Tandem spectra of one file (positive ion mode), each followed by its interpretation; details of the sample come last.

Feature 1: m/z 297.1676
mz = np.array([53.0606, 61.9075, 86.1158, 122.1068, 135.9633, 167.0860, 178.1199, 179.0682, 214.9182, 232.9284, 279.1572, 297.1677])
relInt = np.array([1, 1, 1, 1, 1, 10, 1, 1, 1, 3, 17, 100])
assignment = ["", "", "", "", "", "", "", "C8H12NaO3+ (C6H14O2 lost)", "", "", "C14H24NaO4+ (H2O lost)", "C14H26NaO5+ (precursor)"]
Assignment: Likely formula C14H26O5 ([M+Na]+, ion C14H26NaO5+). This ion alone may not settle the call. RT 351 s.

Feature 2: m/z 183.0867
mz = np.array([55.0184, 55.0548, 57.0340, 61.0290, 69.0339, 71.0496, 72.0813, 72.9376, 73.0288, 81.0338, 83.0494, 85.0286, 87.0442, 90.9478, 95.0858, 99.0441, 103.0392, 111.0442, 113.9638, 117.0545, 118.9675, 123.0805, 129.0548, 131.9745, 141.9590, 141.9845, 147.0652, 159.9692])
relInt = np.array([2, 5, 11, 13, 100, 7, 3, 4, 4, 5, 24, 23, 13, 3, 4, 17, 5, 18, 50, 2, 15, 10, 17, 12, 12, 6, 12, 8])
assignment = ["", "C4H7+ (C2H8O6 lost)", "C3H5O+ (C3H10O5 lost)", "C2H5O2+ (C4H10O4 lost)", "C4H5O+ (C2H10O5 lost)", "C4H7O+ (C2H8O5 lost)", "", "", "", "C5H5O+ (CH10O5 lost)", "C5H7O+ (CH8O5 lost)", "C4H5O2+ (C2H10O4 lost)", "C4H7O2+ (C2H8O4 lost)", "", "", "C5H7O2+ (CH8O4 lost)", "C4H7O3+ (C2H8O3 lost)", "C6H7O2+ (H8O4 lost)", "", "", "", "", "C6H9O3+ (3 H2O lost)", "", "", "", "C6H11O4+ (2 H2O lost)", ""]
Assignment: Likely Mannitol, OCC(O)C(O)C(O)C(O)CO or a close isomer (C6H14O6, [M+H]+). RT 418 s.
Structure candidates for C6H14O6 [M+H]+, most likely first: Mannitol, OCC(O)C(O)C(O)C(O)CO: 80%; other: 20%

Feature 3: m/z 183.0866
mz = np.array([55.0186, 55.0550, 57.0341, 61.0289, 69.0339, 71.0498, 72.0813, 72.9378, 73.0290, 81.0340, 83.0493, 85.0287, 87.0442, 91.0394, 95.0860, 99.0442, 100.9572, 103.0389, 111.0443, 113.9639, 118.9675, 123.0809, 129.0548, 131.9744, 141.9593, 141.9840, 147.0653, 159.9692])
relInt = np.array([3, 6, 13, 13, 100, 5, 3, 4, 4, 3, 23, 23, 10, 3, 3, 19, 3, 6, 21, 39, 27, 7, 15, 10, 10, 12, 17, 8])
assignment = ["", "C4H7+ (C2H8O6 lost)", "C3H5O+ (C3H10O5 lost)", "C2H5O2+ (C4H10O4 lost)", "C4H5O+ (C2H10O5 lost)", "C4H7O+ (C2H8O5 lost)", "", "", "C3H5O2+ (C3H10O4 lost)", "", "C5H7O+ (CH8O5 lost)", "C4H5O2+ (C2H10O4 lost)", "C4H7O2+ (C2H8O4 lost)", "", "", "C5H7O2+ (CH8O4 lost)", "", "C4H7O3+ (C2H8O3 lost)", "C6H7O2+ (H8O4 lost)", "", "", "", "C6H9O3+ (3 H2O lost)", "", "", "", "C6H11O4+ (2 H2O lost)", ""]
Assignment: Likely Mannitol, OCC(O)C(O)C(O)C(O)CO or a close isomer (C6H14O6, [M+H]+). RT 512 s.
Structure candidates for C6H14O6 [M+H]+, most likely first: Mannitol, OCC(O)C(O)C(O)C(O)CO: 80%; other: 20%

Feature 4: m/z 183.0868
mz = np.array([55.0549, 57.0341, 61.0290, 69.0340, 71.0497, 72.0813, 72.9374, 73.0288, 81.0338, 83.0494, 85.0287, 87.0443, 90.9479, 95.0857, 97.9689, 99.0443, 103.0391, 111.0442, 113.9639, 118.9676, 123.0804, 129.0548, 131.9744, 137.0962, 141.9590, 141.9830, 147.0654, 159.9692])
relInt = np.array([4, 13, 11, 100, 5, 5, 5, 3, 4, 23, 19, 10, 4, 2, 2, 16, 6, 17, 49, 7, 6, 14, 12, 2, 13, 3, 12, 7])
assignment = ["", "C3H5O+ (C3H10O5 lost)", "C2H5O2+ (C4H10O4 lost)", "C4H5O+ (C2H10O5 lost)", "C4H7O+ (C2H8O5 lost)", "", "", "", "", "C5H7O+ (CH8O5 lost)", "C4H5O2+ (C2H10O4 lost)", "C4H7O2+ (C2H8O4 lost)", "", "", "", "C5H7O2+ (CH8O4 lost)", "C4H7O3+ (C2H8O3 lost)", "C6H7O2+ (H8O4 lost)", "", "", "", "C6H9O3+ (3 H2O lost)", "", "", "", "", "C6H11O4+ (2 H2O lost)", ""]
Assignment: Likely Mannitol, OCC(O)C(O)C(O)C(O)CO or a close isomer (C6H14O6, [M+H]+). RT 373 s.
Structure candidates for C6H14O6 [M+H]+, most likely first: Mannitol, OCC(O)C(O)C(O)C(O)CO: 81%; other: 19%

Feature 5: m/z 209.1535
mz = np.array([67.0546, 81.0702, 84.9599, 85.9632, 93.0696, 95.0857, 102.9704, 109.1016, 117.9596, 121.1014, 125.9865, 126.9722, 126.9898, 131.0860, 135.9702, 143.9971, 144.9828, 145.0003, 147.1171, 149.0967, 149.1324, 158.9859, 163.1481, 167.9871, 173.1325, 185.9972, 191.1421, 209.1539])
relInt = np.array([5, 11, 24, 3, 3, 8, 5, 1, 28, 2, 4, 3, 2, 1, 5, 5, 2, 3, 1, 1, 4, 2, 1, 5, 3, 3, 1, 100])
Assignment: Tentative composition C13H21O2+. RT 627 s.

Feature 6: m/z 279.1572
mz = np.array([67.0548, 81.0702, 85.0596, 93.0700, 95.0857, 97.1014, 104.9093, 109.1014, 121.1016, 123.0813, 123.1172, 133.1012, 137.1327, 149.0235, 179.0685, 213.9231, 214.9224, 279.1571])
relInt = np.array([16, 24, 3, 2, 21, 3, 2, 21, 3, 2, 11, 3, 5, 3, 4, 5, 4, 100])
assignment = ["C5H7+", "C6H9+ (C8H15NaO4 lost)", "", "C7H9+ (C7H15NaO4 lost)", "C7H11+ (C7H13NaO4 lost)", "C7H13+ (C7H11NaO4 lost)", "", "C8H13+ (C6H11NaO4 lost)", "C9H13+ (C5H11NaO4 lost)", "C8H11O+ (C6H13NaO3 lost)", "C9H15+ (C5H9NaO4 lost)", "C10H13+ (C4H11NaO4 lost)", "C10H17+ (C4H7NaO4 lost)", "", "C8H12NaO3+ (C6H12O lost)", "", "", "C14H24NaO4+ (precursor)"]
Assignment: Tentative composition C14H24NaO4+. RT 419 s.

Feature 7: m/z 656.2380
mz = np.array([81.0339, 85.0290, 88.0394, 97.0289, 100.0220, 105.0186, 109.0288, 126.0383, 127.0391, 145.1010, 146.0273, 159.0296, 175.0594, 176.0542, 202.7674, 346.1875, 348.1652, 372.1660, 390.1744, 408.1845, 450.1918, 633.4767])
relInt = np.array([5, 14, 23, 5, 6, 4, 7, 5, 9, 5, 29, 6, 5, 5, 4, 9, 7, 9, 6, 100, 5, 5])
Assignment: Low-mass fragments fit 145.1010 C11H13+, 127.0391 C6H7O3+, 109.0288 C6H5O2+, 97.0289 C5H5O2+, 88.0394 C3H6NO2+, 85.0290 C4H5O2+, 81.0339 C5H5O+. Formula: undetermined. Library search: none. RT 438 s.

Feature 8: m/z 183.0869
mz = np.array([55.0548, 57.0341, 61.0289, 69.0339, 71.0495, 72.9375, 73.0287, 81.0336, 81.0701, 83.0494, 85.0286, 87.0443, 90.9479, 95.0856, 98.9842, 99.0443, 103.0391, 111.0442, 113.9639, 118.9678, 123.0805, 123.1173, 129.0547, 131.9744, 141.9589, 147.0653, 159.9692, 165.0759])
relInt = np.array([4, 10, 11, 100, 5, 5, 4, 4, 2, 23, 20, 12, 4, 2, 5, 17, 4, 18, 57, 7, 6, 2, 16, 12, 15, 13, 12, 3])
assignment = ["C4H7+ (C2H8O6 lost)", "C3H5O+ (C3H10O5 lost)", "C2H5O2+ (C4H10O4 lost)", "C4H5O+ (C2H10O5 lost)", "C4H7O+ (C2H8O5 lost)", "", "C3H5O2+ (C3H10O4 lost)", "C5H5O+ (CH10O5 lost)", "", "C5H7O+ (CH8O5 lost)", "C4H5O2+ (C2H10O4 lost)", "C4H7O2+ (C2H8O4 lost)", "", "", "", "C5H7O2+ (CH8O4 lost)", "", "C6H7O2+ (H8O4 lost)", "", "", "", "", "C6H9O3+ (3 H2O lost)", "", "", "C6H11O4+ (2 H2O lost)", "", ""]
Assignment: Likely Mannitol, OCC(O)C(O)C(O)C(O)CO or a close isomer (C6H14O6, [M+H]+). RT 329 s.
Structure candidates for C6H14O6 [M+H]+, most likely first: Mannitol, OCC(O)C(O)C(O)C(O)CO: 33%; 3-(hydroxymethyl)pentane-1,2,3,4,5-pentol, OCC(O)C(O)(CO)C(O)CO: 3%; 3-[(1S)-1,2-dihydroxyethoxy]butane-1,2,4-triol, OCC(O)OC(CO)C(O)CO: 3%; other: 61%

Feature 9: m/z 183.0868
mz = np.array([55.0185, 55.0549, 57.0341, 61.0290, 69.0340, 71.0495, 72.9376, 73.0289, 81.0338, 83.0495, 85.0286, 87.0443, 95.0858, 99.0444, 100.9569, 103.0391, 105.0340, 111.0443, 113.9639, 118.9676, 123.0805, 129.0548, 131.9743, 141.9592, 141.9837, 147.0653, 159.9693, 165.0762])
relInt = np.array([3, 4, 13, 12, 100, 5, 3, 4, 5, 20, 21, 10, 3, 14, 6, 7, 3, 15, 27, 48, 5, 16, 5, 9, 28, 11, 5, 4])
assignment = ["", "C4H7+ (C2H8O6 lost)", "C3H5O+ (C3H10O5 lost)", "C2H5O2+ (C4H10O4 lost)", "C4H5O+ (C2H10O5 lost)", "C4H7O+ (C2H8O5 lost)", "", "", "C5H5O+ (CH10O5 lost)", "C5H7O+ (CH8O5 lost)", "C4H5O2+ (C2H10O4 lost)", "C4H7O2+ (C2H8O4 lost)", "", "C5H7O2+ (CH8O4 lost)", "", "C4H7O3+ (C2H8O3 lost)", "", "C6H7O2+ (H8O4 lost)", "", "", "", "C6H9O3+ (3 H2O lost)", "", "", "", "C6H11O4+ (2 H2O lost)", "", ""]
Assignment: Likely Mannitol, OCC(O)C(O)C(O)C(O)CO or a close isomer (C6H14O6, [M+H]+). RT 585 s.
Structure candidates for C6H14O6 [M+H]+, most likely first: Mannitol, OCC(O)C(O)C(O)C(O)CO: 79%; other: 21%

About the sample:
Mass spectrometer: Q Exactive
Study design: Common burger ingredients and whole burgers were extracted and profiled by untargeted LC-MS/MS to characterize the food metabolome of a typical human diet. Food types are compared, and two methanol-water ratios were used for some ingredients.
Material: Lettuce
Method: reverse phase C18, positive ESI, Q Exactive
Extract: methanol-water 1:1
Data set: Burger ingredients common human diet
